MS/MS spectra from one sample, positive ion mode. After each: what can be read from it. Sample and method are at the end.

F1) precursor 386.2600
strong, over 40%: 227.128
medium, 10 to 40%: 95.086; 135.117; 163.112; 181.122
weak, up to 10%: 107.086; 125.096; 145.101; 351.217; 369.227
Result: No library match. No confident formula. By mass alone: 145.101 C11H13+, 107.086 C8H11+, 95.086 C7H11+. RT = 4.8 min

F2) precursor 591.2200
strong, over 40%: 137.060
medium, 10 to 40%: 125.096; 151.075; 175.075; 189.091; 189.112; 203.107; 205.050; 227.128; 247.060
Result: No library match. Formula candidates: C33H35O10+ 0.13. RT = 4.8 min

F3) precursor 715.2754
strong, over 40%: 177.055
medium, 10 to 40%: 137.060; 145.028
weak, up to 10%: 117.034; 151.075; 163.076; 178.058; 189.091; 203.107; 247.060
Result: Best ion formula, uncertain: C40H43O12+. Class: Dibenzylbutane lignans. RT = 4.9 min.
Annotated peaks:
  137.060: C8H9O2+
  145.028: C9H5O2+
  151.075: C9H11O2+
  177.055: C10H9O3+
  189.091: C12H13O2+
  203.107: C13H15O2+

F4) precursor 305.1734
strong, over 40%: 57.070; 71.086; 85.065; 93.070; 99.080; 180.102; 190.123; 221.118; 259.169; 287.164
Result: Best ion formula, uncertain: C18H25O4+. RT = 4.9 min.
Annotated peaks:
  57.070: C4H9+
  71.086: C5H11+
  85.065: C5H9O+
  93.070: C7H9+
  99.080: C6H11O+
  221.118: C13H17O3+ loss of C5H8O
  259.169: C17H23O2+ loss of CH2O2
  287.164: C18H23O3+ loss of H2O

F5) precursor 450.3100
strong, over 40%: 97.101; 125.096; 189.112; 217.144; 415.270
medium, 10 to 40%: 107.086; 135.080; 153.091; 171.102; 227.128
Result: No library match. No confident formula. By mass alone: 171.102 C9H15O3+, 107.086 C8H11+, 97.101 C7H13+. RT = 4.9 min

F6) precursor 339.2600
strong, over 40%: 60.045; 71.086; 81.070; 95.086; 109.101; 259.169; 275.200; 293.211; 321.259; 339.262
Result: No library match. No confident formula. By mass alone: 109.101 C8H13+, 95.086 C7H11+, 81.070 C6H9+, 71.086 C5H11+, 60.045 C2H6NO+. RT = 5.0 min

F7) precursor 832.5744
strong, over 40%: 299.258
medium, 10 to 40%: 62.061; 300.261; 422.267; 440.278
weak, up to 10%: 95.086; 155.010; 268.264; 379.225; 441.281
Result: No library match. No confident formula. By mass alone: 95.086 C7H11+, 62.061 C2H8NO+. RT = 5.0 min

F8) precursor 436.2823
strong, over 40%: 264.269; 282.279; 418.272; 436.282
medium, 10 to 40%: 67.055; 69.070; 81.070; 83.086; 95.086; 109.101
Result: Likely the lipid LPE O-16:2 (C21H42NO6P, [M+H]+). RT = 5.0 min.
Annotated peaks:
  67.055: C5H7+
  69.070: C5H9+
  81.070: C6H9+
  83.086: C6H11+
  95.086: C7H11+
  109.101: C8H13+
  264.269: C18H34N+
  282.279: C18H36NO+
  418.272: C21H41NO5P+ loss of H2O
  436.282: C21H43NO6P+ (precursor)

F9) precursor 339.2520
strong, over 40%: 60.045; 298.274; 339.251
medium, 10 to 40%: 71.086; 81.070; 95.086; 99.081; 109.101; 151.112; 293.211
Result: The ion is C20H35O4+. RT = 5.0 min.
Annotated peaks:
  71.086: C5H11+
  81.070: C6H9+
  95.086: C7H11+
  99.081: C6H11O+
  109.101: C8H13+
  151.112: C10H15O+
  293.211: C18H29O3+ loss of C2H6O
  339.251: C20H35O4+ (precursor)

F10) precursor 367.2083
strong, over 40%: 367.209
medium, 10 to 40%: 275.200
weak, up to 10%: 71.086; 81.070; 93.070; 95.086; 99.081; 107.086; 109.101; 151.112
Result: C18H32NaO6+; most likely C18H32O6 as [M+Na]+. No structure assigned. RT = 5.0 min.
Annotated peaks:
  71.086: C5H11+
  81.070: C6H9+
  93.070: C7H9+
  95.086: C7H11+
  99.081: C6H11O+
  107.086: C8H11+
  109.101: C8H13+
  151.112: C10H15O+
  367.209: C18H32NaO6+ (precursor)

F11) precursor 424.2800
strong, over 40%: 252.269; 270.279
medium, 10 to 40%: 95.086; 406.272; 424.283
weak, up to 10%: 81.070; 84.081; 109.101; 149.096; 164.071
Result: Likely the lipid LPE O-15:1 (C20H42NO6P, [M+H]+). RT = 5.1 min.
Annotated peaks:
  81.070: C6H9+
  84.081: C5H10N+
  95.086: C7H11+
  109.101: C8H13+
  149.096: C10H13O+
  164.071: C9H10NO2+
  252.269: C17H34N+
  270.279: C17H36NO+
  406.272: C20H41NO5P+ loss of H2O
  424.283: C20H43NO6P+ (precursor)

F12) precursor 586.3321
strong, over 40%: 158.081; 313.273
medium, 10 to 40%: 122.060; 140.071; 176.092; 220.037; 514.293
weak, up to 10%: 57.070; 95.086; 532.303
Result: C26H53NO11P+; most likely C26H52NO11P as [M+H]+. No structure assigned. RT = 5.1 min.
Annotated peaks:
  57.070: C4H9+
  95.086: C7H11+
  122.060: C7H8NO+
  140.071: C7H10NO2+
  158.081: C7H12NO3+
  176.092: C7H14NO4+
  220.037: C7H11NO5P+
  313.273: C19H37O3+
  514.293: C26H45NO7P+ loss of H8O4
  532.303: C26H47NO8P+ loss of 3 H2O

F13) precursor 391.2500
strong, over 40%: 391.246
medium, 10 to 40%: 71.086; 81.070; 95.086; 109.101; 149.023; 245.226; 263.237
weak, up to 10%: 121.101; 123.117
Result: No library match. Formula candidates: C23H35O5+ 0.40. By mass alone: 123.117 C9H15+, 109.101 C8H13+, 95.086 C7H11+, 81.070 C6H9+, 71.086 C5H11+. RT = 5.1 min

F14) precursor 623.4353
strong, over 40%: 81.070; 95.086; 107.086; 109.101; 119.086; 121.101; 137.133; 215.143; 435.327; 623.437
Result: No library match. Formula candidates: C33H59N4O7+ 0.27. By mass alone: 137.133 C10H17+, 119.086 C9H11+, 109.101 C8H13+, 107.086 C8H11+, 95.086 C7H11+, 81.070 C6H9+. RT = 5.2 min

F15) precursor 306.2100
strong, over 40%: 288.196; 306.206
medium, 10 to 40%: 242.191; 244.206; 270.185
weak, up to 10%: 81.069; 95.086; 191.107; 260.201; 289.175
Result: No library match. No confident formula. By mass alone: 95.086 C7H11+, 81.069 C6H9+. RT = 5.2 min

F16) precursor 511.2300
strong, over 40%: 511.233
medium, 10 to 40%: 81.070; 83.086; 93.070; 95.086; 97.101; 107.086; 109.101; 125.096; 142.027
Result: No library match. Formula candidates: C24H35N2O10+ 0.09. By mass alone: 109.101 C8H13+, 107.086 C8H11+, 97.101 C7H13+, 95.086 C7H11+, 93.070 C7H9+, 83.086 C6H11+, 81.070 C6H9+. RT = 5.3 min

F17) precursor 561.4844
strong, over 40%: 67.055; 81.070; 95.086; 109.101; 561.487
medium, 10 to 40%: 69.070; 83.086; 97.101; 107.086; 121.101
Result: Best ion formula, uncertain: C36H65O4+. A better scan would help confirm this. RT = 5.3 min.
Annotated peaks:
  67.055: C5H7+
  69.070: C5H9+
  81.070: C6H9+
  83.086: C6H11+
  95.086: C7H11+
  97.101: C7H13+
  107.086: C8H11+
  109.101: C8H13+
  561.487: C36H65O4+ (precursor)

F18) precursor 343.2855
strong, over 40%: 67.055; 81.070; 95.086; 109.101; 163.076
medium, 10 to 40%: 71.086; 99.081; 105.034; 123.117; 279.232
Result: C20H39O4+; most likely C20H38O4 as [M+H]+. No structure assigned. Class: Fatty Acyls. RT = 5.3 min.
Annotated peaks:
  67.055: C5H7+
  71.086: C5H11+
  81.070: C6H9+
  95.086: C7H11+
  99.081: C6H11O+
  105.034: C7H5O+
  109.101: C8H13+
  123.117: C9H15+
  279.232: C18H31O2+ loss of C2H8O2

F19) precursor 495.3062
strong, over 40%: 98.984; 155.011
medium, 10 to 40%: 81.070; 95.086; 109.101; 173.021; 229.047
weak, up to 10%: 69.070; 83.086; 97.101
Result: C24H48O8P+; most likely C24H47O8P as [M+H]+. No structure assigned. Class: Glycerophospholipids. RT = 5.3 min.
Annotated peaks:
  69.070: C5H9+
  81.070: C6H9+
  83.086: C6H11+
  95.086: C7H11+
  97.101: C7H13+
  98.984: H4O4P+
  109.101: C8H13+
  155.011: C3H8O5P+
  173.021: C3H10O6P+
  229.047: C6H14O7P+

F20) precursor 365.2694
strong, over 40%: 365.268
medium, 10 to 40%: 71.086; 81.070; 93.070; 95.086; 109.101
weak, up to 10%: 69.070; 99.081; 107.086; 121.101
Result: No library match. No confident formula. By mass alone: 109.101 C8H13+, 107.086 C8H11+, 99.081 C6H11O+, 95.086 C7H11+, 93.070 C7H9+, 81.070 C6H9+, 71.086 C5H11+, 69.070 C5H9+. RT = 5.3 min

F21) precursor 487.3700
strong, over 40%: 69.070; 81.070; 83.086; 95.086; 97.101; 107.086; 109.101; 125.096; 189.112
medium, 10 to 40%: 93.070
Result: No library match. Formula candidates: C33H47N2O+ 0.37; C32H52ClO+ 0.12. By mass alone: 109.101 C8H13+, 107.086 C8H11+, 97.101 C7H13+, 95.086 C7H11+, 93.070 C7H9+, 83.086 C6H11+, 81.070 C6H9+, 69.070 C5H9+. RT = 5.3 min

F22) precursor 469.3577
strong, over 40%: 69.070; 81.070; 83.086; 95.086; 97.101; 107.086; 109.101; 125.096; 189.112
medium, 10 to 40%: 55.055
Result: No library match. No confident formula. By mass alone: 109.101 C8H13+, 107.086 C8H11+, 97.101 C7H13+, 95.086 C7H11+, 83.086 C6H11+, 81.070 C6H9+, 69.070 C5H9+, 55.055 C4H7+. RT = 5.4 min

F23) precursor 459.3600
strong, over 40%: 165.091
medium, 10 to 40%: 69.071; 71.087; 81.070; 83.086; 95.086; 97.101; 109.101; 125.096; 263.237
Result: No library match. Formula candidates: C26H52O4P+ 0.10. By mass alone: 109.101 C8H13+, 97.101 C7H13+, 95.086 C7H11+, 83.086 C6H11+, 81.070 C6H9+. RT = 5.4 min

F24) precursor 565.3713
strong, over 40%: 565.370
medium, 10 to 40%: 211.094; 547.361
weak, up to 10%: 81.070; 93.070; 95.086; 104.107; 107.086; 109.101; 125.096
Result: Best ion formula, uncertain: C30H54NaO8+. RT = 5.4 min.
Annotated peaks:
  81.070: C6H9+
  93.070: C7H9+
  95.086: C7H11+
  107.086: C8H11+
  109.101: C8H13+
  211.094: C9H16NaO4+
  547.361: C30H52NaO7+ loss of H2O
  565.370: C30H54NaO8+ (precursor)

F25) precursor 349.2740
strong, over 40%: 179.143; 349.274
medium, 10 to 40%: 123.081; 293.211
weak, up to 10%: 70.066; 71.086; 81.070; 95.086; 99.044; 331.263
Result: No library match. No confident formula. Losses from the precursor: H2O to 331.263, C4H8 to 293.211. By mass alone: 95.086 C7H11+, 81.070 C6H9+, 71.086 C5H11+, 70.066 C4H8N+. RT = 5.4 min

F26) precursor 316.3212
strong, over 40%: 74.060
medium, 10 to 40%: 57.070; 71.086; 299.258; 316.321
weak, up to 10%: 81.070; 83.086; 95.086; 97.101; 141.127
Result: Best ion formula, uncertain: C19H42NO2+. RT = 5.5 min.
Annotated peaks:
  57.070: C4H9+
  71.086: C5H11+
  74.060: C3H8NO+
  81.070: C6H9+
  83.086: C6H11+
  95.086: C7H11+
  97.101: C7H13+
  141.127: C9H17O+
  316.321: C19H42NO2+ (precursor)

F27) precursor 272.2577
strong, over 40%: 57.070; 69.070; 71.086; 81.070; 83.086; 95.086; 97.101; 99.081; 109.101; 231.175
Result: C16H34NO2+; most likely C16H30O2 as [M+NH4]+. No structure assigned. RT = 5.5 min.
Annotated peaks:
  57.070: C4H9+
  69.070: C5H9+
  71.086: C5H11+
  81.070: C6H9+
  83.086: C6H11+
  95.086: C7H11+
  97.101: C7H13+
  99.081: C6H11O+
  109.101: C8H13+

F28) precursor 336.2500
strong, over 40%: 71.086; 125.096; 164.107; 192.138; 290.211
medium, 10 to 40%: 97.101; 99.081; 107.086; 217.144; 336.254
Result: Best ion formula, uncertain: C18H35NNaO3+. This ion alone may not settle the call. RT = 5.5 min.
Annotated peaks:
  71.086: C5H11+
  97.101: C7H13+
  99.081: C6H11O+
  107.086: C8H11+
  164.107: C10H14NO+
  336.254: C18H35NNaO3+ (precursor)

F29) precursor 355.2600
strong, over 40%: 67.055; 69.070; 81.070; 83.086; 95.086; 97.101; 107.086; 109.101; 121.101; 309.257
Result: Best ion formula, uncertain: C17H40O5P+. May be an in-source fragment. RT = 5.5 min.
Annotated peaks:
  67.055: C5H7+
  69.070: C5H9+
  81.070: C6H9+
  83.086: C6H11+
  95.086: C7H11+
  97.101: C7H13+
  107.086: C8H11+
  109.101: C8H13+
  309.257: C16H38O3P+ loss of CH2O2

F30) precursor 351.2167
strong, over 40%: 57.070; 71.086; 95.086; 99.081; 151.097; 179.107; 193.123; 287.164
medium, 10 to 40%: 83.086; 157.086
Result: C20H31O5+; most likely C20H30O5 as [M+H]+. No structure assigned. RT = 5.5 min.
Annotated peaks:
  57.070: C4H9+
  71.086: C5H11+
  83.086: C6H11+
  95.086: C7H11+
  99.081: C6H11O+
  151.097: C6H15O4+
  157.086: C8H13O3+
  179.107: C11H15O2+
  193.123: C12H17O2+
  287.164: C18H23O3+ loss of C2H8O2

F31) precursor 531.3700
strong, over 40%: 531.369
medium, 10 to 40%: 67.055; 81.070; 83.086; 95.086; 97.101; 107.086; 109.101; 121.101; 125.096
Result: Best ion formula, uncertain: C32H51O6+. A better scan would help confirm this. RT = 5.5 min.
Annotated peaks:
  67.055: C5H7+
  81.070: C6H9+
  83.086: C6H11+
  95.086: C7H11+
  97.101: C7H13+
  107.086: C8H11+
  109.101: C8H13+
  531.369: C32H51O6+ (precursor)

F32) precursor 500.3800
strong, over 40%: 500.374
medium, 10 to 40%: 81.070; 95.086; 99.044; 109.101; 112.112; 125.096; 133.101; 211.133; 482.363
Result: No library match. No confident formula. By mass alone: 112.112 C7H14N+, 109.101 C8H13+, 95.086 C7H11+, 81.070 C6H9+. RT = 5.5 min

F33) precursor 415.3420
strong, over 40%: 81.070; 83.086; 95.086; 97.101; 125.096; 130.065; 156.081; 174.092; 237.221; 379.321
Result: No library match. No confident formula. Losses from the precursor: 2 H2O to 379.321. By mass alone: 156.081 C11H10N+, 130.065 C9H8N+, 97.101 C7H13+, 95.086 C7H11+, 83.086 C6H11+, 81.070 C6H9+. RT = 5.5 min

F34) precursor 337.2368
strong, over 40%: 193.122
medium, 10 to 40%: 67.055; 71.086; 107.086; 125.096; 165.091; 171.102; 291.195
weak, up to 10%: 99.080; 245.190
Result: A weak lead: FA 18:4;O2 ethyl ester, C20H32O4, [M+H]+. RT = 5.5 min.
Annotated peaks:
  67.055: C5H7+
  71.086: C5H11+
  99.080: C6H11O+
  107.086: C8H11+
  165.091: C10H13O2+
  171.102: C9H15O3+
  193.122: C12H17O2+
  245.190: C17H25O+ loss of C3H8O3
  291.195: C18H27O3+ loss of C2H6O

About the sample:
Organism or sample type: Homo sapiens
Mass spectrometer: Q Exactive
Material: feces
Clinical group: healthy
Method: C18 positive ESI, Q Exactive
Extract: ethanol-water (9:1)
Data set: Amerindians UrbanizationGradient
MassIVE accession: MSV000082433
